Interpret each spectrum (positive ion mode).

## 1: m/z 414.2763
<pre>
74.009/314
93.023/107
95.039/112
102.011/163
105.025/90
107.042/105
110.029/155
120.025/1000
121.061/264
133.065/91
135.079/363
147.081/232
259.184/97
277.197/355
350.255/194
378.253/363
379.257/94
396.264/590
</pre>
Precursor loses H2O to 396.264, 2 H2O to 378.253. Elutes at 264 s.

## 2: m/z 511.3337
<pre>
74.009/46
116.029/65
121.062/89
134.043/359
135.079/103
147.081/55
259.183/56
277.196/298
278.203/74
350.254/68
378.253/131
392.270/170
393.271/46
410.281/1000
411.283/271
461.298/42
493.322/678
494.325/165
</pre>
Ranked ion formulas (unconfirmed): C26H47N4O4S+, score 0.26. Precursor loses H2O to 493.322. Elutes at 267 s.

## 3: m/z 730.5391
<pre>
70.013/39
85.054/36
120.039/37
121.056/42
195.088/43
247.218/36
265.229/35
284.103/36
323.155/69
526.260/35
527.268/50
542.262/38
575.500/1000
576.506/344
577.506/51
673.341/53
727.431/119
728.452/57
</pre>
Tentative composition C40H77NO8P+. Elutes at 306 s.

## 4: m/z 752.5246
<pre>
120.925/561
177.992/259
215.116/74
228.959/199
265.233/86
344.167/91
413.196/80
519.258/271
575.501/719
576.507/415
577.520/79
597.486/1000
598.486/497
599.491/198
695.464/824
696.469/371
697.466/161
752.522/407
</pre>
Tentative composition C40H76NNaO8P+. Elutes at 345 s.
Peaks: 598.486 C38H64NO4+ | 695.464 C37H69NaO8P+ (loss of C3H7N) | 752.522 precursor

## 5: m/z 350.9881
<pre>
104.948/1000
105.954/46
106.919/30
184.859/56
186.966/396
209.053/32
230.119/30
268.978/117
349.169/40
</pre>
Likely inorganic or metal-containing ion. Elutes at 357 s.

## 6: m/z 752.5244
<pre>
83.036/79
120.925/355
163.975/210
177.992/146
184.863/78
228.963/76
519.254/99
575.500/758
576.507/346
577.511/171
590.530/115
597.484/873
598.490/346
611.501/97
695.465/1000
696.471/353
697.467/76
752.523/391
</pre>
Tentative composition C40H76NNaO8P+. Elutes at 375 s.
Peaks: 163.975 C3H3NO5P+ | 598.490 C33H70NNaO4P+ | 611.501 C38H68NaO4+ | 695.465 C37H69NaO8P+ (loss of C3H7N) | 752.523 precursor

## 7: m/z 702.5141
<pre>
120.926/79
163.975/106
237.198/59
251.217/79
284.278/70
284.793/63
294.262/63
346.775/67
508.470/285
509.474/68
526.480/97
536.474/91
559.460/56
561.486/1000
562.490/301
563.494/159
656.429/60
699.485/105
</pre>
Tentative composition C38H73NO8P+. Elutes at 383 s.
Peaks: 163.975 C3H3NO5P+ | 508.470 C32H62NO3+ | 526.480 C32H64NO4+ | 561.486 C36H65O4+

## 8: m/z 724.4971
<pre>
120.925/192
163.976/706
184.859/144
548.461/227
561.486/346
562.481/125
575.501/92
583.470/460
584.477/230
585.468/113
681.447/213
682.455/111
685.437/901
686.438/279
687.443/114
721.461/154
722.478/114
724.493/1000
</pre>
Tentative composition C38H72NNaO8P+. A better scan would help confirm this. Elutes at 383 s.

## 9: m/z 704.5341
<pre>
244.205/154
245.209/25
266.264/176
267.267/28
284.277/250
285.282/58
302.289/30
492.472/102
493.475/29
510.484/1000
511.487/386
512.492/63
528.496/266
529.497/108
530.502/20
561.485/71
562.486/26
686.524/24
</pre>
Tentatively Alpha-Galactouronosylceramide II, CCCCCCCCCCCCCCCC(O)C(COC1OC(C(=O)O)C(O)C(O)C1O)NC(=O)C(O)CCCCCCCCCCCC or a related isomer (C38H73NO10, [M+H]+). Elutes at 398 s.
Peaks: 244.205 C17H26N+ | 510.484 C32H64NO3+ | 528.496 C32H66NO4+ | 561.485 C36H65O4+
Chance of each structure for C38H73NO10 [M+H]+: Alpha-Galactouronosylceramide II, CCCCCCCCCCCCCCCC(O)C(COC1OC(C(=O)O)C(O)C(O)C1O)NC(=O)C(O)CCCCCCCCCCCC (0.34) | CCCCCCCCCCCCCCC(O)C(O)C(COC1OC(C(=O)O)C(O)C(O)C1O)NC(=O)CCCCCCCCCCCCC (in silico) (0.05) | none of these (0.61)

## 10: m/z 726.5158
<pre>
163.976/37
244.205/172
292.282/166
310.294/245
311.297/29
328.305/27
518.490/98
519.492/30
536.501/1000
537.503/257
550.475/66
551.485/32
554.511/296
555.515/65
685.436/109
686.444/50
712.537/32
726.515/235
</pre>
C38H73NNaO10+; most likely C38H73NO10 as [M+Na]+. No structure assigned. A better scan would help confirm this. Elutes at 400 s.
Peaks: 554.511 C34H68NO4+ | 726.515 precursor
Chance of each structure for C38H73NO10 [M+Na]+: Alpha-Galactouronosylceramide II, CCCCCCCCCCCCCCCC(O)C(COC1OC(C(=O)O)C(O)C(O)C1O)NC(=O)C(O)CCCCCCCCCCCC (0.24) | CCCCCCCCCCCCCCC(O)C(O)C(COC1OC(C(=O)O)C(O)C(O)C1O)NC(=O)CCCCCCCCCCCCC (in silico) (0.05) | none of these (0.71)

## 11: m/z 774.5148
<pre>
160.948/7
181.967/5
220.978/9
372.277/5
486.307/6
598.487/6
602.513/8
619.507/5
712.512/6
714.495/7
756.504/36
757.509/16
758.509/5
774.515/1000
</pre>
Precursor loses H2O to 756.504, C2H4O2 to 714.495. Elutes at 402 s.

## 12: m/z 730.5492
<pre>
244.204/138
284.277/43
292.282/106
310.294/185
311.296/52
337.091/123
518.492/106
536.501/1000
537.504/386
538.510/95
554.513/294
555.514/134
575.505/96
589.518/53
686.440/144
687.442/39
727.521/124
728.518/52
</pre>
C40H76NO10+; most likely C40H75NO10 as [M+H]+. No structure assigned. Elutes at 403 s.
Peaks: 244.204 C17H26N+ | 518.492 C34H64NO2+ | 536.501 C34H66NO3+ | 554.513 C34H68NO4+ | 575.505 C37H67O4+ | 589.518 C38H69O4+
Chance of each structure for C40H75NO10 [M+H]+: CCCCCCC=CCCCCCCCCCC(O)C(COC1OC(C(=O)O)C(O)C(O)C1O)NC(=O)C(O)CCCCCCCCCCCC (0.30) | none of these (0.70)

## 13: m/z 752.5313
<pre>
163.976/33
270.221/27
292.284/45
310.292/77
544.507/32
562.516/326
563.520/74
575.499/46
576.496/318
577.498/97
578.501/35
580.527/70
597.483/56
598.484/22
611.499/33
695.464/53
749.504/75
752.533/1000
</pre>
C40H75NNaO10+; most likely C40H75NO10 as [M+Na]+. No structure assigned. Another ion of the same compound would help confirm this. Elutes at 405 s.
Peaks: 576.496 C34H67NNaO4+ | 611.499 C38H68NaO4+ | 695.464 C37H68NaO10+ (loss of C3H7N) | 752.533 precursor

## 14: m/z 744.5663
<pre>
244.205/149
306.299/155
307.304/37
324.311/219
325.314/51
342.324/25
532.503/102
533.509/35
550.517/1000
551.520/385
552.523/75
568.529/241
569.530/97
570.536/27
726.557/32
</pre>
Tentative composition C41H78NO10+. Elutes at 415 s.
Peaks: 244.205 C17H26N+ | 550.517 C35H68NO3+ | 568.529 C35H70NO4+

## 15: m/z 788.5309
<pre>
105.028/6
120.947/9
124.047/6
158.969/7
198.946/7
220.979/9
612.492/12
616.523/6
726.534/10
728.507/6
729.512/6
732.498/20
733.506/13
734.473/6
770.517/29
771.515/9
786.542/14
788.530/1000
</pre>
Precursor loses H2O to 770.517, C2H4O2 to 728.507, C6H8O6 to 612.492. Elutes at 415 s.

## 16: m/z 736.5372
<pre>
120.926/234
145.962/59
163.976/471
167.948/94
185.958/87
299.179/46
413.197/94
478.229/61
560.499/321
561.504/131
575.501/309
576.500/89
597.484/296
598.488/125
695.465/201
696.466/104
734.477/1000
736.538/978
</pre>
Tentative composition C40H75NNaO9+. Another ion of the same compound would help confirm this. Elutes at 419 s.

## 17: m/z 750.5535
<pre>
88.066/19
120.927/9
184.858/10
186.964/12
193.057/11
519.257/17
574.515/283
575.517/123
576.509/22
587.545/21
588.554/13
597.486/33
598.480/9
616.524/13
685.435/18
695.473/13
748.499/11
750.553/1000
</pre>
Ranked ion formulas (unconfirmed): C43H76NO9+, score 0.16. Precursor loses C6H8O6 to 574.515. Elutes at 434 s.

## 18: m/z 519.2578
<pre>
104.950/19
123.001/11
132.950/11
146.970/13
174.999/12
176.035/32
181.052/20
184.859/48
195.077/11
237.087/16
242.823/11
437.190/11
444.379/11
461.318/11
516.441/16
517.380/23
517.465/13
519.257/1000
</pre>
Ion formula C27H34F3N4O3+; adduct and structure open. A better scan would help confirm this. Elutes at 448 s.

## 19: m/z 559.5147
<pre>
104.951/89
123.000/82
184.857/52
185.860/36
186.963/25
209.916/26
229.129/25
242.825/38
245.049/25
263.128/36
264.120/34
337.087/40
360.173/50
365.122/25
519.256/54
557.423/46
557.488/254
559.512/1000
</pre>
Likely inorganic or metal-containing ion. A better scan would help confirm this. Elutes at 451 s.

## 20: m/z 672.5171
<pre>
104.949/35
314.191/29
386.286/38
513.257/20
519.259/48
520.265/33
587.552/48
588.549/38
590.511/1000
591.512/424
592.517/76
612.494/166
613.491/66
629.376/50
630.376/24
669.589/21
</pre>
Likely inorganic or metal-containing ion. Elutes at 460 s.

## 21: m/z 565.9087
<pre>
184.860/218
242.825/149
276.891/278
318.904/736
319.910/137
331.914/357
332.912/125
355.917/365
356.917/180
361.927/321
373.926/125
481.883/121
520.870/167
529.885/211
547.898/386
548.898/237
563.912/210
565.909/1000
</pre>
Likely inorganic or metal-containing ion. Elutes at 558 s.

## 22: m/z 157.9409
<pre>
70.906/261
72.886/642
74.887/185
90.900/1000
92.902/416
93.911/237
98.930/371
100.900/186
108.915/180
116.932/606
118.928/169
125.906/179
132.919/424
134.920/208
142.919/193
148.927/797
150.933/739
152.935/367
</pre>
Likely inorganic or metal-containing ion. Elutes at 574 s.

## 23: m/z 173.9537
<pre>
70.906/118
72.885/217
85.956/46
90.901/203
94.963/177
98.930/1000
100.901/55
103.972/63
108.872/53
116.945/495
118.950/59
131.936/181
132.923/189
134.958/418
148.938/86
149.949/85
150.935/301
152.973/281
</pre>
Likely inorganic or metal-containing ion. Elutes at 585 s.

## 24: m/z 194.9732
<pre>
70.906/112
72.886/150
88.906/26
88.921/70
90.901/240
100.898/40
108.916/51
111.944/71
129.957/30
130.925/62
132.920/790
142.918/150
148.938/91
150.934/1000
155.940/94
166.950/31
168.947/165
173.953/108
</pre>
Likely inorganic or metal-containing ion. Elutes at 585 s.

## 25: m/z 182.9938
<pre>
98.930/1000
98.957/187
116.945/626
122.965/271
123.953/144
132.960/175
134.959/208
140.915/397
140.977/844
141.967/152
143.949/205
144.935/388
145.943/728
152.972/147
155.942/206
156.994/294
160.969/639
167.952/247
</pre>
Likely inorganic or metal-containing ion. Elutes at 590 s.

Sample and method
Organism or sample type: Xenorhabdus hominickii
MS platform: impact HD
Preparation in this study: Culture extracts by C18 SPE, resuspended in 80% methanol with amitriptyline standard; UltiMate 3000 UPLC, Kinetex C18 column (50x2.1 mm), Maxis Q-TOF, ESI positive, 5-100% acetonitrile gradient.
Extract: methanol
Medium: DSMZ medium 535
Strain: DSM 17903
Setting: growth temperature 28 C
Project: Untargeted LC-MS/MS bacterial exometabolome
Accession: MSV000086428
